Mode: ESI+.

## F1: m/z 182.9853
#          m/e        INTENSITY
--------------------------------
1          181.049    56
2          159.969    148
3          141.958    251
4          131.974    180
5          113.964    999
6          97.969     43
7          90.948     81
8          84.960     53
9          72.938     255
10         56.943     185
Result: Probably not a sample metabolite as such: iron adduct ion, FeC5H7N2O2+. RT = 1.5 min

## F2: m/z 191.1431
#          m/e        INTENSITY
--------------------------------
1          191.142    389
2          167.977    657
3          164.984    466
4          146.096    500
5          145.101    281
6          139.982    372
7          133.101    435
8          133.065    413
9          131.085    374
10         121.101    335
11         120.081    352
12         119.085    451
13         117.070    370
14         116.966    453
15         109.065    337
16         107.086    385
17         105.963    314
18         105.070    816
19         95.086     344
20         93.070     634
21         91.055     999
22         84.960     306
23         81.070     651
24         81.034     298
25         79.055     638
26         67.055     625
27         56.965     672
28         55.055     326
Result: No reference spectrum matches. No formula scored well. Mass differences fit C2H6O to 145.101. Small ions: 146.096 C10H12N+, 133.101 C10H13+, 131.085 C10H11+, 121.101 C9H13+, 120.081 C8H10N+, 119.085 C9H11+, 117.070 C9H9+, 109.065 C7H9O+, 107.086 C8H11+, 105.070 C8H9+, 95.086 C7H11+, 93.070 C7H9+, 91.055 C7H7+, 81.070 C6H9+, 81.034 C5H5O+, 79.055 C6H7+, 67.055 C5H7+. Possible markers: 120.081 (phenylalanine immonium), 91.055 (benzyl or tropylium). RT = 1.5 min

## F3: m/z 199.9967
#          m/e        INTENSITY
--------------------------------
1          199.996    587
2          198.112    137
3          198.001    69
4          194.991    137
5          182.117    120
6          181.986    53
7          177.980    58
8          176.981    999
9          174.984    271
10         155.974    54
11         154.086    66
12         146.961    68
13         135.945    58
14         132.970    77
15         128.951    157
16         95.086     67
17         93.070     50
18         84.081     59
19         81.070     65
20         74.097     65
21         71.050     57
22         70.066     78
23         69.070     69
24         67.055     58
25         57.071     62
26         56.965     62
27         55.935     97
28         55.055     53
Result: Probably not a sample metabolite as such: iron adduct ion, FeC2H9N4O2Na+. RT = 1.6 min

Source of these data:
Acquired on: Q Exactive Plus
Run details: method: C8 column, positive mode, Q Exactive Plus; run type: blank
Project: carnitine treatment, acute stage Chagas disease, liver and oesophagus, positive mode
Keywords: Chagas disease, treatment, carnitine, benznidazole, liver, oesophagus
